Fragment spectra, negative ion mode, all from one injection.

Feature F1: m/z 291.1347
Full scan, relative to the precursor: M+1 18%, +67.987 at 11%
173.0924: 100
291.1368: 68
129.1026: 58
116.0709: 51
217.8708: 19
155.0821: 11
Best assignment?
Ranked ion formulas (unconfirmed): C15H19N2O4-, score 0.73. If right, neutral C15H20N2O4, [M-H]-. If C15H19N2O4-: assigned ions: 173.0924 C7H13N2O3-, 155.0821 C7H11N2O2-, 129.1026 C6H13N2O-, 116.0709 C5H10NO2-. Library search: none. RT 5.0 min. Collision energy 40.

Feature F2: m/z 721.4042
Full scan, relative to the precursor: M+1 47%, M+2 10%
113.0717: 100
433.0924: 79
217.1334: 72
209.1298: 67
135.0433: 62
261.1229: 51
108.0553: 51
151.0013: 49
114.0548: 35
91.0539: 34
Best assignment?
By mass alone: 114.0548 C5H8NO2-, 113.0717 C5H9N2O-. No confident formula. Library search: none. RT 5.0 min. Collision energy 40.

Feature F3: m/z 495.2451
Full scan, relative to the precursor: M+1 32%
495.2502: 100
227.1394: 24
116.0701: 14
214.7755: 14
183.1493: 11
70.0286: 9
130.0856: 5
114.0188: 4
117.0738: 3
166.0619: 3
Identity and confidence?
By mass alone: 116.0701 C5H10NO2-, 114.0188 C4H4NO3-, 70.0286 C3H4NO-. No confident formula. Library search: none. RT 5.0 min. Collision energy 40.
